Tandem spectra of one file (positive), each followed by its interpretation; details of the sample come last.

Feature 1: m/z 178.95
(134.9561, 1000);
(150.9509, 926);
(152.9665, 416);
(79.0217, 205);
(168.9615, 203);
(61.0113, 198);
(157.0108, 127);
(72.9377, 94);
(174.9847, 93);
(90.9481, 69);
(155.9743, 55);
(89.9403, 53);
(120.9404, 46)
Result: Likely inorganic or metal-containing ion. Estimated probability 0.80. Retention time: 1.5 min.

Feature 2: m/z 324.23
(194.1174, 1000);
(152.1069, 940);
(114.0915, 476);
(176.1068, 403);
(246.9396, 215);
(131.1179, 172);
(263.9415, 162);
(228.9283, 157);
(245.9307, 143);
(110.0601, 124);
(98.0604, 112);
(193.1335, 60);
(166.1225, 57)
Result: Fragments with one fitting formula: 166.1225 C10H16NO+, 152.1069 C9H14NO+, 131.1179 C6H15N2O+, 114.0915 C6H12NO+, 110.0601 C6H8NO+, 98.0604 C5H8NO+. Retention time: 1.5 min.

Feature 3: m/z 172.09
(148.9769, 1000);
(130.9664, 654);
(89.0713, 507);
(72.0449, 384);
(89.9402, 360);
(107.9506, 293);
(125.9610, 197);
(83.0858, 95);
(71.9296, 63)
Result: Fragments with one fitting formula: 83.0858 C6H11+. Retention time: 1.5 min.

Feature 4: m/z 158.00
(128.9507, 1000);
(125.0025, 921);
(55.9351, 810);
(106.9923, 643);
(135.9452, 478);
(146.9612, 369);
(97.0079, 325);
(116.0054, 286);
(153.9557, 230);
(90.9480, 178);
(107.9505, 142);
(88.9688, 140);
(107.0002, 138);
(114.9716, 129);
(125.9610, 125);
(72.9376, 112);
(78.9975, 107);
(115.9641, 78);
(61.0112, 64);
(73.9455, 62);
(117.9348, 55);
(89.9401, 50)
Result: Likely inorganic or metal-containing ion. Estimated probability 0.80. Retention time: 1.5 min.

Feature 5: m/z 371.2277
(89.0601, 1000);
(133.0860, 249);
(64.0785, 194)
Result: Fragments with one fitting formula: 89.0601 C4H9O2+. Retention time: 1.6 min.

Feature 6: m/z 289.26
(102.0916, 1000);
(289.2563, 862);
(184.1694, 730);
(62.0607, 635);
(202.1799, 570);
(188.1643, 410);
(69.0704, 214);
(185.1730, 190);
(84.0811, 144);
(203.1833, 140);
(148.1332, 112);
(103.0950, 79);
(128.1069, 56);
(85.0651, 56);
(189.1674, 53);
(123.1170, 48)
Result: Fragments with one fitting formula: 148.1332 C7H18NO2+, 128.1069 C7H14NO+, 102.0916 C5H12NO+, 85.0651 C5H9O+, 84.0811 C5H10N+, 69.0704 C5H9+, 62.0607 C2H8NO+. Retention time: 1.6 min.

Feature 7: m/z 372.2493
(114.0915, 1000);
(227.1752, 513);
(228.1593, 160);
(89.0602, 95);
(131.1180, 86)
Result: Fragments with one fitting formula: 131.1180 C6H15N2O+, 114.0915 C6H12NO+, 89.0602 C4H9O2+. Retention time: 1.6 min.

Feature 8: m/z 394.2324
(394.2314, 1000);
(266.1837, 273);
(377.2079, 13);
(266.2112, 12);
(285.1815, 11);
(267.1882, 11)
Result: Unassigned. Retention time: 1.6 min.

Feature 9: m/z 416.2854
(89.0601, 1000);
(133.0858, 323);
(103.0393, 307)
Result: Fragments with one fitting formula: 103.0393 C4H7O3+, 89.0601 C4H9O2+. Retention time: 1.6 min.

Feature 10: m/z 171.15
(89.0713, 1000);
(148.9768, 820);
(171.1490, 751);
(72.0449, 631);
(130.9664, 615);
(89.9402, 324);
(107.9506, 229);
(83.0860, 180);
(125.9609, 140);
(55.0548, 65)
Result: Fragments with one fitting formula: 89.0713 C3H9N2O+, 83.0860 C6H11+, 72.0449 C3H6NO+, 55.0548 C4H7+. Retention time: 1.6 min.

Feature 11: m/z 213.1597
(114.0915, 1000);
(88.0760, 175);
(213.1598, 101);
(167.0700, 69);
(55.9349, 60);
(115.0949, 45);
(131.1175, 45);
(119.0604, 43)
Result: Fragments with one fitting formula: 114.0915 C6H12NO+, 88.0760 C4H10NO+. Retention time: 1.6 min.

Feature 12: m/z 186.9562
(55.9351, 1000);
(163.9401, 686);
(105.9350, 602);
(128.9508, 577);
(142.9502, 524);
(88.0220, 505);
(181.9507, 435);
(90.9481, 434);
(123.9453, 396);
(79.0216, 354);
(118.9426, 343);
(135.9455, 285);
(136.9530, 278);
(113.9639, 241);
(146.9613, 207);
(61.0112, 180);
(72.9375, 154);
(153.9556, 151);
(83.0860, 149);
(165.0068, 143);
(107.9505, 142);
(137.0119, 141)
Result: Likely inorganic or metal-containing ion. Estimated probability 0.80. Retention time: 1.6 min.

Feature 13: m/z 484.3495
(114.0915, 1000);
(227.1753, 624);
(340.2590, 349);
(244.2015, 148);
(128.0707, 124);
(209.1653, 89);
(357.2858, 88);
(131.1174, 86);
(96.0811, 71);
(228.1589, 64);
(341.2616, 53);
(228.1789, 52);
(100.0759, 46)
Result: Fragments with one fitting formula: 128.0707 C6H10NO2+, 114.0915 C6H12NO+, 96.0811 C6H10N+. Retention time: 1.6 min.

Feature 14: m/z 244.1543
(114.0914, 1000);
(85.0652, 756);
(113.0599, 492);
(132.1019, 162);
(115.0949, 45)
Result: Fragments with one fitting formula: 132.1019 C6H14NO2+, 114.0914 C6H12NO+, 113.0599 C6H9O2+, 85.0652 C5H9O+. Retention time: 1.6 min.

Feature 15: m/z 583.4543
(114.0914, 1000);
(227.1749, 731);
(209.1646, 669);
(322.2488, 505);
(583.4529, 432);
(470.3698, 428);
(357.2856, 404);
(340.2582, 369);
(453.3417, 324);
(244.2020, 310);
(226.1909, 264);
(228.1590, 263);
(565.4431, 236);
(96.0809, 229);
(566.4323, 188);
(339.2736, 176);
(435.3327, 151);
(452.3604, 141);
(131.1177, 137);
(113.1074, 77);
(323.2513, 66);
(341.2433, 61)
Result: Fragments with one fitting formula: 131.1177 C6H15N2O+, 114.0914 C6H12NO+, 113.1074 C6H13N2+, 96.0809 C6H10N+. Retention time: 1.6 min.

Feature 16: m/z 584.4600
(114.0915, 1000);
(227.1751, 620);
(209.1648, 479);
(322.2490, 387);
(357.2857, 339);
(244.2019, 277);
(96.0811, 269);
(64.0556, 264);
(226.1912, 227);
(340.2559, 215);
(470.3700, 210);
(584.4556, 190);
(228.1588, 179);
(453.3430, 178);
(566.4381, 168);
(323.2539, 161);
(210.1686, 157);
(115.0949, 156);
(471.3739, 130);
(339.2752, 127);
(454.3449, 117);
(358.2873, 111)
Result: Best ion formula, uncertain: C30H59N6O5+. The selected precursor is its M+1 isotope peak. Estimated probability 0.56. Retention time: 1.7 min.

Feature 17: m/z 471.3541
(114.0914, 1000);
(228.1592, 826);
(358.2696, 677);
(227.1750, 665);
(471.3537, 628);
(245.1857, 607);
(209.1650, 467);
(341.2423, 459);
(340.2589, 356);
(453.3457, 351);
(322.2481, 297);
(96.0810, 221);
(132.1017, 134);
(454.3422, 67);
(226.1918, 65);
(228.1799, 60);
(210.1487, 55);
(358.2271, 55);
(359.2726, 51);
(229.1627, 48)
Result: Fragments with one fitting formula: 132.1017 C6H14NO2+, 114.0914 C6H12NO+, 96.0810 C6H10N+. Retention time: 1.7 min.

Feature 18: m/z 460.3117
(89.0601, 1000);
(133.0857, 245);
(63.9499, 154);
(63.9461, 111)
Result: Fragments with one fitting formula: 89.0601 C4H9O2+. Retention time: 1.7 min.

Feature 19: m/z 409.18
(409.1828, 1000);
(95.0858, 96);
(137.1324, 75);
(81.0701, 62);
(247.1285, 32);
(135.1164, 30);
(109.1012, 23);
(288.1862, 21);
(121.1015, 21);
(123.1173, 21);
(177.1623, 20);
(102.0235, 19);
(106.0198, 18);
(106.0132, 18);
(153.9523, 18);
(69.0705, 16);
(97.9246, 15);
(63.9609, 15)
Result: Fragments with one fitting formula: 137.1324 C10H17+, 109.1012 C8H13+, 95.0858 C7H11+, 81.0701 C6H9+, 69.0705 C5H9+. Retention time: 1.7 min.

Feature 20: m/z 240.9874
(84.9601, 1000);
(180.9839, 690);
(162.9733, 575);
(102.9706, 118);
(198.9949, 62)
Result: Likely inorganic or metal-containing ion. Estimated probability 0.80. Retention time: 1.7 min.

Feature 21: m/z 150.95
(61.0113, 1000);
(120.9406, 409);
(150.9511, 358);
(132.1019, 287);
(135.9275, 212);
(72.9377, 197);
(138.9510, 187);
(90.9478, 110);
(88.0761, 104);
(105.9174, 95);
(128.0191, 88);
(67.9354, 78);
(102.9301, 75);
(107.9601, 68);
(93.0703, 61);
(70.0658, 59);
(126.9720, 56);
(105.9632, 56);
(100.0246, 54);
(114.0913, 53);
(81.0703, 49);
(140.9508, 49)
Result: Likely inorganic or metal-containing ion. This scan alone may not settle the call. Estimated probability 0.78. Retention time: 1.7 min.

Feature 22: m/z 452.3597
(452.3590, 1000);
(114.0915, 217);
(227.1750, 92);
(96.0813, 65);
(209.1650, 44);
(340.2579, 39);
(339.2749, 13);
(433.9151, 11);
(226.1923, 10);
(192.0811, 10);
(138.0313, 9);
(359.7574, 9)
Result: Fragments with one fitting formula: 114.0915 C6H12NO+, 96.0813 C6H10N+. Retention time: 1.7 min.

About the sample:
Organism: Euphorbiaceae
Mass spectrometer: Q-Exactive Plus
Preparation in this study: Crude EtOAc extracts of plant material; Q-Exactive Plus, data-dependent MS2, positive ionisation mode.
Sample: setting: New Caledonia; extract: ethyl acetate; method: Q-Exactive Plus, ddMS2, positive mode; material: plant crude extract
Project: New Caledonian Euphorbiaceae part1
Repository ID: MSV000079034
